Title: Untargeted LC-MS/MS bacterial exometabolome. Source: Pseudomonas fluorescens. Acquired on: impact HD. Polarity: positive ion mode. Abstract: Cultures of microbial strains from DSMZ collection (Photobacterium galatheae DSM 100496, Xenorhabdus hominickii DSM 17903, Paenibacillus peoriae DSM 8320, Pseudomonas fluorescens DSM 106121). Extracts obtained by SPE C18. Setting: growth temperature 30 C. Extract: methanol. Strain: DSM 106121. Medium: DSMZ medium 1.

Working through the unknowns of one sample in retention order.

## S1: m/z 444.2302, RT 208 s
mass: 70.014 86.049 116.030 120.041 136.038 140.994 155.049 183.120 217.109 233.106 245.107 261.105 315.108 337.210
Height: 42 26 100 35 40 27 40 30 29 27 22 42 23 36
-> Formula: undetermined. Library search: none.

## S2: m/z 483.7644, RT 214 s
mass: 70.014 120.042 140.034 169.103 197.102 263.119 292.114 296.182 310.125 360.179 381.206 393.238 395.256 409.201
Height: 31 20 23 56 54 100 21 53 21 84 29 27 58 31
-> Low-mass fragments fit 140.034 C6H6NO3+. Formula: undetermined. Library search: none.

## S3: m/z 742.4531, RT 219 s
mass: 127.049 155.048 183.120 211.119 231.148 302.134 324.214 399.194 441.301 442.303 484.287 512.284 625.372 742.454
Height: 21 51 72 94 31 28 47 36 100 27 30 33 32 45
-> Best ion formula, uncertain: C38H60N7O8+. The call may need more than this one scan. Confidence 0.53.
Peak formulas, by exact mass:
155.048: C11H7O+
742.454: C38H60N7O8+ (precursor)
Ranked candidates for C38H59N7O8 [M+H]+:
11% CCC(C)C(NC(=O)C(NC(=O)C1CCCN1C(=O)C(Cc1ccccc1)NC(=O)C1CCCN1C(=O)CN)C(C)CC)C(=O)NC(C(=O)O)C(C)C
6% CCC(C)C(NC(=O)C1CCCN1C(=O)C(Cc1ccccc1)NC(=O)C1CCCN1C(=O)CN)C(=O)NC(CC(C)C)C(=O)NC(C(=O)O)C(C)C
83% not listed

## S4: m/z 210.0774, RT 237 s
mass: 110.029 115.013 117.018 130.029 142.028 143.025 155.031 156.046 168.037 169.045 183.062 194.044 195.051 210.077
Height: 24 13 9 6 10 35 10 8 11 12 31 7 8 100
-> Precursor loses 3 H2O to 156.046. Formula: undetermined. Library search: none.

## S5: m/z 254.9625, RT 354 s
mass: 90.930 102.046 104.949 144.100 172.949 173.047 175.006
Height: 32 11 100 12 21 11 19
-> Likely inorganic or metal-containing ion. Confidence 0.80.

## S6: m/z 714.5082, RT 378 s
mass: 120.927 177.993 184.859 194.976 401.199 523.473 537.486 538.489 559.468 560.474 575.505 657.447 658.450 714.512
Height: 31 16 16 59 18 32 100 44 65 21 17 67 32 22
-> Ion C37H74NNaO8P+, likely [M+Na]+ of C37H74NO8P; structure open. Likely class: Glycerophospholipids. Confidence 0.77.
Peak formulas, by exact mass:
657.447: C34H67NaO8P+ loss of C3H7N
714.512: C37H74NNaO8P+ (precursor)
Ranked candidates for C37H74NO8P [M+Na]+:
15% CCCCCCCCCCCCCCCC(=O)OC(COC(=O)CCCCCCCCCCCCCC)COP(=O)(O)OCCNC
14% CCCCCCCCCCCCCCCC(=O)OCC(COP(=O)(O)OCCNC)OC(=O)CCCCCCCCCCCCCC
71% not listed
